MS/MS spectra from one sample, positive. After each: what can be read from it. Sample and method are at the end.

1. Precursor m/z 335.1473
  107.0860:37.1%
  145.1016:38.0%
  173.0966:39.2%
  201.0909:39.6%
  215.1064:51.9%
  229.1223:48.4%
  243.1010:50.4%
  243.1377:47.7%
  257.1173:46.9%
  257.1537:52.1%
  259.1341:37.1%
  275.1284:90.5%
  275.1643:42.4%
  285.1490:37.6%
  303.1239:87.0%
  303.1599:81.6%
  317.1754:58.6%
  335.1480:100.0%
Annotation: Reads as metal adduct ion. Estimated probability 0.67. Retention time: 288 s.

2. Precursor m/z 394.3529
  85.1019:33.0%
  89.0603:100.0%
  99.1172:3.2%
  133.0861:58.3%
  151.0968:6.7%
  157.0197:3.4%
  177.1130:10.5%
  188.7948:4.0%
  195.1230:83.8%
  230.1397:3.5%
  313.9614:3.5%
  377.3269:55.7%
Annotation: C21H48NO5+; most likely C21H44O5 as [M+NH4]+. No structure assigned. A better scan would help confirm this. Estimated probability 0.91. Retention time: 433 s.
Annotated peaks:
- m/z 85.1019 C6H13+
- m/z 151.0968 C6H15O4+
- m/z 195.1230 C8H19O5+
- m/z 377.3269 C21H45O5+
Chance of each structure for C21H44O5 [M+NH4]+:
- 2-[2-[2-(2-tridecoxyethoxy)ethoxy]ethoxy]ethanol, CCCCCCCCCCCCCOCCOCCOCCOCCO, p=12%
- 2-[2-[2-(2-tridecan-7-yloxyethoxy)ethoxy]ethoxy]ethanol, CCCCCCC(CCCCCC)OCCOCCOCCOCCO, p=6%
- CCCCCCCCCCCC(C)OCCOCCOCCOCCO (in silico), p=4%
- something else, p=78%

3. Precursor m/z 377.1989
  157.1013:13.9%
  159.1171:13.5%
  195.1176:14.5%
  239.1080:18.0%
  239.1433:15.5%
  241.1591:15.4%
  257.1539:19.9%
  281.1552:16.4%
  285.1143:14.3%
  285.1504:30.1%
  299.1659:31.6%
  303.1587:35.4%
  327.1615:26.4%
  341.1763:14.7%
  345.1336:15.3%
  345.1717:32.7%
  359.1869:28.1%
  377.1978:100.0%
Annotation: Ion formula probably C21H29O6+. Estimated probability 0.80. Retention time: 273 s.
Annotated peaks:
- m/z 157.1013 C12H13+
- m/z 159.1171 C12H15+
- m/z 195.1176 C15H15+
- m/z 239.1433 C17H19O+
- m/z 241.1591 C17H21O+
- m/z 257.1539 C17H21O2+
- m/z 281.1552 C19H21O2+
- m/z 285.1504 C18H21O3+
- m/z 299.1659 C19H23O3+
- m/z 303.1587 C18H23O4+
- m/z 327.1615 C20H23O4+
- m/z 341.1763 C21H25O4+
- m/z 345.1717 C20H25O5+
- m/z 359.1869 C21H27O5+
- m/z 377.1978 C21H29O6+ (precursor)

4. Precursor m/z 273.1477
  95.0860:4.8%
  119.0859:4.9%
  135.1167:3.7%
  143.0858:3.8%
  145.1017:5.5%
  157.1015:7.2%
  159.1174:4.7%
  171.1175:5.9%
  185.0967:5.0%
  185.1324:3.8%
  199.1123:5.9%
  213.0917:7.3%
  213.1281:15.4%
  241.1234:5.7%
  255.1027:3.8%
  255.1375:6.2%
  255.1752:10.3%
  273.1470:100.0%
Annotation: C15H22NaO3+; most likely C15H22O3 as [M+Na]+. No structure assigned. Another ion of the same compound would help confirm this. Estimated probability 0.89. Retention time: 320 s.
Annotated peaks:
- m/z 95.0860 C7H11+
- m/z 119.0859 C9H11+
- m/z 135.1167 C10H15+
- m/z 143.0858 C11H11+
- m/z 145.1017 C11H13+
- m/z 157.1015 C12H13+
- m/z 159.1174 C12H15+
- m/z 171.1175 C13H15+
- m/z 185.0967 C13H13O+
- m/z 185.1324 C14H17+
- m/z 199.1123 C14H15O+
- m/z 213.1281 C15H17O+
- m/z 255.1375 C15H20NaO2+
- m/z 273.1470 C15H22NaO3+ (precursor)

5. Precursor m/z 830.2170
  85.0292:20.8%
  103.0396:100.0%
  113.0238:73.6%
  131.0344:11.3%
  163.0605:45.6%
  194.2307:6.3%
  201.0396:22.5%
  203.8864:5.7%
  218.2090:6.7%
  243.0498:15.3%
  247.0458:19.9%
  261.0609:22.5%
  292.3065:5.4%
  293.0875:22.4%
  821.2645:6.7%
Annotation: By mass alone: 113.0238 C5H5O3+, 103.0396 C4H7O3+, 85.0292 C4H5O2+. No formula scored well. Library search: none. Retention time: 290 s.

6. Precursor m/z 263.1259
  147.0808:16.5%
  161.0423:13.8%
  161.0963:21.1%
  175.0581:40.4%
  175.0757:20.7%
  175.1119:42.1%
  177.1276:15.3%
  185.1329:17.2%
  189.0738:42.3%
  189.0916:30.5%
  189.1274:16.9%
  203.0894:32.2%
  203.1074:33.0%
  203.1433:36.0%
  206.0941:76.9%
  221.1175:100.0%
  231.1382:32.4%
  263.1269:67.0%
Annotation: Ion formula probably C15H19O4+. A better scan would help confirm this. Estimated probability 0.84. Retention time: 322 s.
Annotated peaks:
- m/z 147.0808 C10H11O+
- m/z 161.0963 C11H13O+
- m/z 175.0757 C11H11O2+
- m/z 175.1119 C12H15O+
- m/z 177.1276 C12H17O+
- m/z 185.1329 C14H17+
- m/z 189.0916 C12H13O2+
- m/z 189.1274 C13H17O+
- m/z 203.1074 C13H15O2+
- m/z 206.0941 C12H14O3+•
- m/z 221.1175 C13H17O3+
- m/z 263.1269 C15H19O4+ (precursor)

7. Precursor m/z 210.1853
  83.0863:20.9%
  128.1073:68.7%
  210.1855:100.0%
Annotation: C13H24NO+; most likely C13H23NO as [M+H]+. No structure assigned. Estimated probability 0.86. Retention time: 331 s.
Annotated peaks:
- m/z 83.0863 C6H11+
- m/z 128.1073 C7H14NO+
- m/z 210.1855 C13H24NO+ (precursor)

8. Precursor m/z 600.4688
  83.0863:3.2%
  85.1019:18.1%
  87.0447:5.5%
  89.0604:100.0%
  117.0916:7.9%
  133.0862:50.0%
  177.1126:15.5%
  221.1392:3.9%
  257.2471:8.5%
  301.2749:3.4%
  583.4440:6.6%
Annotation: [M+NH4]+ of C30H62O10; a weak lead is CCCCCCCCCCOCC(C)OCC(C)OCCOCCOCCOCCOCCOCCOCCO or something close to it. Estimated probability 0.50. Retention time: 424 s.
Annotated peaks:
- m/z 85.1019 C6H13+
- m/z 87.0447 C4H7O2+
- m/z 89.0604 C4H9O2+
- m/z 117.0916 C6H13O2+
- m/z 133.0862 C6H13O3+
- m/z 177.1126 C8H17O4+
- m/z 257.2471 C16H33O2+
- m/z 583.4440 C30H63O10+
Chance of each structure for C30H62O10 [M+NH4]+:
- CCCCCCCCCCOCC(C)OCC(C)OCCOCCOCCOCCOCCOCCOCCO, p=50%
- Polidocanol, CCCCCCCCCCCCOCCOCCOCCOCCOCCOCCOCCOCCOCCO, p=3%
- something else, p=47%

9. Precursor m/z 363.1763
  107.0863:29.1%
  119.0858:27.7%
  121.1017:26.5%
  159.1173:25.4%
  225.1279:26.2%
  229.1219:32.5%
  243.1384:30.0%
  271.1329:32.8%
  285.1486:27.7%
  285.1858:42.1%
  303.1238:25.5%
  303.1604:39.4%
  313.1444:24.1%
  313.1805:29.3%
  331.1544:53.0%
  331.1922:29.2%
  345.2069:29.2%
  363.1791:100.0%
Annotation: Reads as calcium adduct ion (CaC18H31N2OS+). Estimated probability 0.53. Retention time: 302 s.

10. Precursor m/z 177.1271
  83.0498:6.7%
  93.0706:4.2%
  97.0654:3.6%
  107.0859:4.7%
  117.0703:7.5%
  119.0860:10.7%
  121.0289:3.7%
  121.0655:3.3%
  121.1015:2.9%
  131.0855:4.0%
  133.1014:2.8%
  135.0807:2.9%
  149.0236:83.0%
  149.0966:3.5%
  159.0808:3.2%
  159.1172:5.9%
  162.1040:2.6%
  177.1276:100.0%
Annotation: The ion is C12H17O+. Retention time: 300 s.

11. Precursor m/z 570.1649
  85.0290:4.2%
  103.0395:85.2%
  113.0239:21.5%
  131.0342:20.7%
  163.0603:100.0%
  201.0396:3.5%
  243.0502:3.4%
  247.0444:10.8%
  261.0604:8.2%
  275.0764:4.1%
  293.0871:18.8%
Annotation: C21H32NO17+; most likely C21H28O17 as [M+NH4]+. No structure assigned. Likely class: Carboxylic acids and derivatives. Estimated probability 0.86. Retention time: 261 s.
Annotated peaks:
- m/z 85.0290 C4H5O2+
- m/z 103.0395 C4H7O3+
- m/z 113.0239 C5H5O3+
- m/z 131.0342 C5H7O4+
- m/z 163.0603 C6H11O5+
- m/z 247.0444 C9H11O8+
- m/z 261.0604 C10H13O8+
- m/z 275.0764 C11H15O8+
- m/z 293.0871 C11H17O9+

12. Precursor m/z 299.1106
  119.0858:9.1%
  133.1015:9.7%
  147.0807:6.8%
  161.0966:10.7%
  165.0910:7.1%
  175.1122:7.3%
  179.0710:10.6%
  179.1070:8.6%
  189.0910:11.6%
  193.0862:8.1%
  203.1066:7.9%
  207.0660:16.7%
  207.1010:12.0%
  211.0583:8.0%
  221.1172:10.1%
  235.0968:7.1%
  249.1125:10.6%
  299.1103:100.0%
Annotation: [M+Na]+ of C12H20O7, probably Triethyl citrate, CCOC(=O)CC(O)(CC(=O)OCC)C(=O)OCC. Likely class: Carboxylic acids and derivatives. Another ion of the same compound would help confirm this. Estimated probability 0.85. Retention time: 258 s.
Annotated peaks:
- m/z 119.0858 C9H11+
- m/z 133.1015 C10H13+
- m/z 147.0807 C10H11O+
- m/z 161.0966 C11H13O+
- m/z 165.0910 C10H13O2+
- m/z 179.0710 C10H11O3+
- m/z 179.1070 C11H15O2+
- m/z 193.0862 C11H13O3+
- m/z 203.1066 C11H16NaO2+
- m/z 207.0660 C11H11O4+
- m/z 211.0583 C8H12NaO5+
- m/z 221.1172 C11H18NaO3+
- m/z 235.0968 C11H16NaO4+
- m/z 299.1103 C12H20NaO7+ (precursor)

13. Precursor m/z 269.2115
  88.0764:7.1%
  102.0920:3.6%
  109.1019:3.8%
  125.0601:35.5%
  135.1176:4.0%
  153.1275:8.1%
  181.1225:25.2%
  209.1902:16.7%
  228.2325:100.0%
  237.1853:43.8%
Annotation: C16H29O3+; most likely C16H28O3 as [M+H]+. No structure assigned. Estimated probability 0.84. Retention time: 406 s.
Annotated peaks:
- m/z 125.0601 C7H9O2+
- m/z 135.1176 C10H15+
- m/z 153.1275 C10H17O+
- m/z 181.1225 C11H17O2+
- m/z 209.1902 C14H25O+
- m/z 237.1853 C15H25O2+

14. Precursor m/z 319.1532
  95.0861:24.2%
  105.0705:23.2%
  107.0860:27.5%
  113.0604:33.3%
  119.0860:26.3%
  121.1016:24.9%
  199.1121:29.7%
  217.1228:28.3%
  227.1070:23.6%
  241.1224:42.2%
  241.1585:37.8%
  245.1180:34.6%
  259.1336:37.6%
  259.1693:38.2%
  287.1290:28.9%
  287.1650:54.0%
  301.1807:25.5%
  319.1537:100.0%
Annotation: The ion is C18H23O5+. Estimated probability 0.94. Retention time: 316 s.
Annotated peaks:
- m/z 95.0861 C7H11+
- m/z 105.0705 C8H9+
- m/z 107.0860 C8H11+
- m/z 113.0604 C6H9O2+
- m/z 119.0860 C9H11+
- m/z 121.1016 C9H13+
- m/z 199.1121 C14H15O+
- m/z 217.1228 C14H17O2+
- m/z 227.1070 C15H15O2+
- m/z 241.1224 C16H17O2+
- m/z 241.1585 C17H21O+
- m/z 245.1180 C15H17O3+
- m/z 259.1336 C16H19O3+
- m/z 287.1290 C17H19O4+
- m/z 319.1537 C18H23O5+ (precursor)

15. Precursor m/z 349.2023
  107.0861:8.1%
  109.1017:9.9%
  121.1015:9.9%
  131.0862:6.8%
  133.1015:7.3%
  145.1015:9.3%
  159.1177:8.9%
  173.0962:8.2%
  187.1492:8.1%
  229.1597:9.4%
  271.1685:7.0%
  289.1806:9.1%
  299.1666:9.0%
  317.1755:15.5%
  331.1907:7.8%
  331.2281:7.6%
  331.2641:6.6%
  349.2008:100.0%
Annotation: C20H29O5+; most likely C20H28O5 as [M+H]+. No structure assigned. Estimated probability 0.75. Retention time: 342 s.
Annotated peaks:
- m/z 107.0861 C8H11+
- m/z 109.1017 C8H13+
- m/z 121.1015 C9H13+
- m/z 131.0862 C10H11+
- m/z 133.1015 C10H13+
- m/z 145.1015 C11H13+
- m/z 159.1177 C12H15+
- m/z 173.0962 C12H13O+
- m/z 187.1492 C14H19+
- m/z 229.1597 C16H21O+
- m/z 271.1685 C18H23O2+
- m/z 289.1806 C18H25O3+
- m/z 299.1666 C19H23O3+
- m/z 317.1755 C19H25O4+
- m/z 331.1907 C20H27O4+
- m/z 349.2008 C20H29O5+ (precursor)

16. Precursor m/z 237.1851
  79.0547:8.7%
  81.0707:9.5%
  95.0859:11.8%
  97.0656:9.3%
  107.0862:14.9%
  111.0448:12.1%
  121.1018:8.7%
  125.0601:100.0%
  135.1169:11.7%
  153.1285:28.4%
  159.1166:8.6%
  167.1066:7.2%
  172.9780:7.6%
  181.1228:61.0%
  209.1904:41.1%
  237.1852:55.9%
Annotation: C15H25O2+; most likely C15H24O2 as [M+H]+. No structure assigned. Estimated probability 0.77. Retention time: 406 s.
Annotated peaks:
- m/z 79.0547 C6H7+
- m/z 81.0707 C6H9+
- m/z 95.0859 C7H11+
- m/z 97.0656 C6H9O+
- m/z 107.0862 C8H11+
- m/z 111.0448 C6H7O2+
- m/z 121.1018 C9H13+
- m/z 125.0601 C7H9O2+
- m/z 135.1169 C10H15+
- m/z 153.1285 C10H17O+
- m/z 159.1166 C12H15+
- m/z 167.1066 C10H15O2+
- m/z 181.1228 C11H17O2+
- m/z 209.1904 C14H25O+
- m/z 237.1852 C15H25O2+ (precursor)

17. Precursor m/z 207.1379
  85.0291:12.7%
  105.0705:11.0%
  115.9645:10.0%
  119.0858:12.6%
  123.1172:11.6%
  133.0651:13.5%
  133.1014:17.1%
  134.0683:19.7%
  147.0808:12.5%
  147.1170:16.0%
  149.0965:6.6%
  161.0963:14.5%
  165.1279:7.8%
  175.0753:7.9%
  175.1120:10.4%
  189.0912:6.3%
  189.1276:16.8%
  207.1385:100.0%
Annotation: The ion is C13H19O2+. Estimated probability 0.99. Retention time: 291 s.
Annotated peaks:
- m/z 85.0291 C4H5O2+
- m/z 105.0705 C8H9+
- m/z 119.0858 C9H11+
- m/z 123.1172 C9H15+
- m/z 133.0651 C9H9O+
- m/z 133.1014 C10H13+
- m/z 147.0808 C10H11O+
- m/z 147.1170 C11H15+
- m/z 149.0965 C10H13O+
- m/z 161.0963 C11H13O+
- m/z 165.1279 C11H17O+
- m/z 175.1120 C12H15O+
- m/z 189.1276 C13H17O+
- m/z 207.1385 C13H19O2+ (precursor)

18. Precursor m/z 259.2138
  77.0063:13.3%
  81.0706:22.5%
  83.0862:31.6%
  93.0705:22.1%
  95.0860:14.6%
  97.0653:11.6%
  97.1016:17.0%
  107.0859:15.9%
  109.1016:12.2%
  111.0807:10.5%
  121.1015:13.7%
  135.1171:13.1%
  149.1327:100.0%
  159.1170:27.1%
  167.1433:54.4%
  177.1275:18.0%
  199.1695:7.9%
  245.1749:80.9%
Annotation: By mass alone: 149.1327 C11H17+, 135.1171 C10H15+, 121.1015 C9H13+, 109.1016 C8H13+, 107.0859 C8H11+, 97.1016 C7H13+, 95.0860 C7H11+, 93.0705 C7H9+, 83.0862 C6H11+, 81.0706 C6H9+. No formula scored well. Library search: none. Retention time: 386 s.

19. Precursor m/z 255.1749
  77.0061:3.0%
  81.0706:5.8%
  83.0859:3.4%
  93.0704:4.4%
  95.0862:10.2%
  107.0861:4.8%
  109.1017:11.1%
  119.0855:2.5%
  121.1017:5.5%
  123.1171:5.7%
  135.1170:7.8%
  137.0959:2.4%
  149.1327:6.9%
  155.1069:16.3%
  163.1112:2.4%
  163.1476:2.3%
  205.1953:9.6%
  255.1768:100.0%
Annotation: By mass alone: 149.1327 C11H17+, 135.1170 C10H15+, 123.1171 C9H15+, 121.1017 C9H13+, 119.0855 C9H11+, 109.1017 C8H13+, 107.0861 C8H11+, 95.0862 C7H11+, 93.0704 C7H9+, 83.0859 C6H11+, 81.0706 C6H9+. No formula scored well. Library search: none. Retention time: 339 s.

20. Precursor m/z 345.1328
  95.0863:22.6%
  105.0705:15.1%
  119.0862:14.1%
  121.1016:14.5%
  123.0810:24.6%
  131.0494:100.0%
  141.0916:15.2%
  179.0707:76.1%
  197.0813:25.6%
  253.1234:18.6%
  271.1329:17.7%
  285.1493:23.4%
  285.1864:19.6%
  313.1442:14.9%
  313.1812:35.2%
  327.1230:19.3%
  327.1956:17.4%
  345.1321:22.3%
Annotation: Ion formula probably C19H21O6+. Estimated probability 0.88. Retention time: 322 s.
Annotated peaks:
- m/z 95.0863 C7H11+
- m/z 105.0705 C8H9+
- m/z 119.0862 C9H11+
- m/z 121.1016 C9H13+
- m/z 123.0810 C8H11O+
- m/z 131.0494 C9H7O+
- m/z 141.0916 C8H13O2+
- m/z 179.0707 C10H11O3+
- m/z 197.0813 C10H13O4+
- m/z 253.1234 C17H17O2+
- m/z 271.1329 C17H19O3+
- m/z 327.1230 C19H19O5+
- m/z 345.1321 C19H21O6+ (precursor)

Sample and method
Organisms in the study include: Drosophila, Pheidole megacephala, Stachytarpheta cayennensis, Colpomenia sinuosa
Mass spectrometer: Q Exactive
Method: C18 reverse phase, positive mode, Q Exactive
Material: seawater dissolved organic matter
Latitude and longitude as deposited: 21.62 N, 158.01 W
Extract: methanol (100%)
Dataset: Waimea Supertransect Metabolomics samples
